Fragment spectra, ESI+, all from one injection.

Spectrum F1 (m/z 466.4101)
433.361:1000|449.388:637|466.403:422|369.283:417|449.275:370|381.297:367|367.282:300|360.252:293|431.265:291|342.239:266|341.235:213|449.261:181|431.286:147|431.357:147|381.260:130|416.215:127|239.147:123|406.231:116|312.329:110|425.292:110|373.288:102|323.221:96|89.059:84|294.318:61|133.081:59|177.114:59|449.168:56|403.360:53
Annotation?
Tentative composition C25H56NO6+. The call may need more than this one scan. Some main peaks are unassigned, so the spectrum may be mixed. tR 3.2 min.

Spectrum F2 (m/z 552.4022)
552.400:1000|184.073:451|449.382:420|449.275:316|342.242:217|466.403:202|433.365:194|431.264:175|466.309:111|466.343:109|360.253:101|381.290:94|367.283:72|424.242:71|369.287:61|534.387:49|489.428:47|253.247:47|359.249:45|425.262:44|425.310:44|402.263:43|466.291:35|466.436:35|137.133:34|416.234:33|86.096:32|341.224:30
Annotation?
A weak lead: LPC 20:0 or its isomer PC O-20:0, C28H58NO7P, [M+H]+. tR 3.2 min.

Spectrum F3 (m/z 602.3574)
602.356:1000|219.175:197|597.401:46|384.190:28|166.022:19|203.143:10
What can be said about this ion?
[M+Na]+ of C34H49N3O5, probably Cn1c(=O)n(Cc2cc(C(C)(C)C)c(O)c(C(C)(C)C)c2)c(=O)n(Cc2cc(C(C)(C)C)c(O)c(C(C)(C)C)c2)c1=O. tR 3.3 min.
Chance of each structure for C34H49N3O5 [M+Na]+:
- Cn1c(=O)n(Cc2cc(C(C)(C)C)c(O)c(C(C)(C)C)c2)c(=O)n(Cc2cc(C(C)(C)C)c(O)c(C(C)(C)C)c2)c1=O: 77%
- none of these: 23%
Peaks:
- 166.022 = C4H5N3NaO3+
- 203.143 = C14H19O+
- 219.175 = C15H23O+ (piece *Cc1cc(C(C)(C)C)c(O)c(C(C)(C)C)c1)
- 602.356 = C34H49N3NaO5+ (precursor)

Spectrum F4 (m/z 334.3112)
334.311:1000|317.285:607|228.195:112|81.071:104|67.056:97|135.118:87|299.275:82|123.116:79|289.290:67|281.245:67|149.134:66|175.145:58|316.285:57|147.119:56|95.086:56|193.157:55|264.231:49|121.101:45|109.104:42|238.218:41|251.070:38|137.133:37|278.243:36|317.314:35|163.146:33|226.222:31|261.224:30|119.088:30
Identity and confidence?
Tentative composition C22H40NO+. tR 3.3 min.
Peaks:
- 95.086 = C7H11+
- 121.101 = C9H13+
- 123.116 = C9H15+
- 135.118 = C10H15+
- 137.133 = C10H17+
- 149.134 = C11H17+
- 238.218 = C15H28NO+
- 264.231 = C17H30NO+
- 289.290 = C21H37+
- 299.275 = C22H35+
- 317.285 = C22H37O+
- 334.311 = C22H40NO+ (precursor)

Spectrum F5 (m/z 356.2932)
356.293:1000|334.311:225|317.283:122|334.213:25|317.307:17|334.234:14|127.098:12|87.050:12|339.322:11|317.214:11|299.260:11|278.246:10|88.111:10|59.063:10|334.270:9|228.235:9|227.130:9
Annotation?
Tentative composition C22H39NNaO+. This ion alone may not settle the call. tR 3.3 min.

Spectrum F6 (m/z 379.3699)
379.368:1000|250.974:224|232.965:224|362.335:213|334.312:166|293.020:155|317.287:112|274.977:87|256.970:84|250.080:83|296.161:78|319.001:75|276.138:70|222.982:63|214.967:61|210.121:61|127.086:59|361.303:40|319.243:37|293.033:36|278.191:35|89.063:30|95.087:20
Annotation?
Tentative composition C24H47N2O+. This scan alone may not settle the call. tR 3.4 min.

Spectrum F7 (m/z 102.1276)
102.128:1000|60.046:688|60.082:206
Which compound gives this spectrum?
Tentative composition C6H16N+. tR 3.5 min.

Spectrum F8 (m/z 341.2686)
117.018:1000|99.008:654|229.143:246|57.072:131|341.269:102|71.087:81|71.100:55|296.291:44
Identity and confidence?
[M+H]+ of C20H36O4, probably Bis(2-ethylhexyl), CCCCC(CC)COC(=O)C=CC(=O)OCC(CC)CCCC. tR 3.5 min.
Chance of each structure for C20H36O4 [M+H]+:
- Bis(2-ethylhexyl), CCCCC(CC)COC(=O)C=CC(=O)OCC(CC)CCCC: 80%
- none of these: 20%
Peaks:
- 99.008 = C4H3O3+
- 117.018 = C4H5O4+
- 229.143 = C12H21O4+ (piece *OC(=O)C=CC(=O)OCC(CC)CCCC)
- 341.269 = C20H37O4+ (precursor)

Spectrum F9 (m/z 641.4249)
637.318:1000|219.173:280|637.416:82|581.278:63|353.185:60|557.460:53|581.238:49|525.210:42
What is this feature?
Tentative composition C32H63N2NaO7P+. This ion alone may not settle the call. Some main peaks are unassigned, so the spectrum may be mixed. tR 3.5 min.

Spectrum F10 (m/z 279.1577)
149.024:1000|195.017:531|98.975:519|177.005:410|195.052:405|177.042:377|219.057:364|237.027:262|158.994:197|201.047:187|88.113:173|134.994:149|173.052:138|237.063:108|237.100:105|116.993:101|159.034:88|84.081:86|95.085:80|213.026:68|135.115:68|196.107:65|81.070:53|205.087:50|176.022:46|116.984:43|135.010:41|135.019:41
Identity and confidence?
Ion C16H23O4+, likely [M+H]+ of C16H22O4; structure open. Some main peaks are unassigned, so the spectrum may be mixed. tR 3.5 min.

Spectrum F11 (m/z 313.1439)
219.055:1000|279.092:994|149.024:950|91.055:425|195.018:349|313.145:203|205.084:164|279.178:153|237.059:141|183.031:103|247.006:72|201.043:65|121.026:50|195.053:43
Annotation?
Tentative composition C19H21O4+. Some main peaks are unassigned, so the spectrum may be mixed. tR 3.5 min.

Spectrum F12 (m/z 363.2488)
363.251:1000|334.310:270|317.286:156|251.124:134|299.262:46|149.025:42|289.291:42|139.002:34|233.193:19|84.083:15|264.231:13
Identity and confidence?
Composition C20H36NaO4+; not identified further. This ion alone may not settle the call. tR 3.5 min.

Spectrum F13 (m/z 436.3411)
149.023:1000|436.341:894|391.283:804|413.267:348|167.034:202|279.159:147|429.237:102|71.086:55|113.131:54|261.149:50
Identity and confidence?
Ion C26H46NO4+, likely [M+NH4]+ of C26H42O4; structure open. This scan alone may not settle the call. tR 3.5 min.
Peaks:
- 71.086 = C5H11+
- 149.023 = C8H5O3+
- 167.034 = C8H7O4+
- 279.159 = C16H23O4+
- 391.283 = C24H39O4+
- 436.341 = C26H46NO4+ (precursor)

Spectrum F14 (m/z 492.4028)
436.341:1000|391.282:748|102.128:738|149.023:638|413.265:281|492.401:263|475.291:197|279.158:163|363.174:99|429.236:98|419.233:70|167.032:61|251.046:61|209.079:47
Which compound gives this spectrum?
Tentative composition C30H54NO4+. tR 3.5 min.
Peaks:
- 102.128 = C6H16N+
- 149.023 = C8H5O3+
- 279.158 = C16H23O4+
- 391.282 = C24H39O4+
- 436.341 = C26H46NO4+
- 492.401 = C30H54NO4+ (precursor)

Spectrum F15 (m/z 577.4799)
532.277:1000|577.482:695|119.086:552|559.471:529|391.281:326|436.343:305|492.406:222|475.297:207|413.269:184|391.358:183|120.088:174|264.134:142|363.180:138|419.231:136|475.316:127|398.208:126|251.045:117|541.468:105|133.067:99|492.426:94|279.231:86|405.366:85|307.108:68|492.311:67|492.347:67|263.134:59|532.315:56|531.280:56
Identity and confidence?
Tentative composition C36H65O5+. tR 3.5 min.

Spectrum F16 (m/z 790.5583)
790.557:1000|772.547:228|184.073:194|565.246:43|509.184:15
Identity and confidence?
Tentative composition C42H81NO10P+. tR 3.5 min.
Peaks:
- 184.073 = C5H15NO4P+
- 772.547 = C42H79NO9P+
- 790.557 = C42H81NO10P+ (precursor)

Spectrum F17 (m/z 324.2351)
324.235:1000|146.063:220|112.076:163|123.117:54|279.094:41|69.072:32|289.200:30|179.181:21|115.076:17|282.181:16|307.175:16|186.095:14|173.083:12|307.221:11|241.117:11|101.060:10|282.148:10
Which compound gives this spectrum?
Tentative composition C19H34NOS+. tR 3.6 min.
Peaks:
- 112.076 = C6H10NO+
- 123.117 = C9H15+
- 146.063 = C6H12NOS+
- 186.095 = C9H16NOS+
- 289.200 = C19H29S+
- 324.235 = C19H34NOS+ (precursor)

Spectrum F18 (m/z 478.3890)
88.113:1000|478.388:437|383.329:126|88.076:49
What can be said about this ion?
Tentative composition C29H52NO4+. This scan alone may not settle the call. tR 3.6 min.

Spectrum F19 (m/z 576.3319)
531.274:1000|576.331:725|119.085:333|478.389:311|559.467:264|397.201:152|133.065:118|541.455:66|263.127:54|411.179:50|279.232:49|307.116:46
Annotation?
Mass differences fit C2H7N to 531.274. Low-mass fragments fit 119.085 C9H11+. Formula: undetermined. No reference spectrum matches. tR 3.6 min.

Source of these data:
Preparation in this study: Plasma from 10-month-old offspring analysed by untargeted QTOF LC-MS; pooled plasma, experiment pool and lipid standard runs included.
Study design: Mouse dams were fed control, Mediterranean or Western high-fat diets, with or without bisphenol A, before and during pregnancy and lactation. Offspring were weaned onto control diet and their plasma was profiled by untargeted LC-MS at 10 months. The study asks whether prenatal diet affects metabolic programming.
Run type: pooled QC
Dataset: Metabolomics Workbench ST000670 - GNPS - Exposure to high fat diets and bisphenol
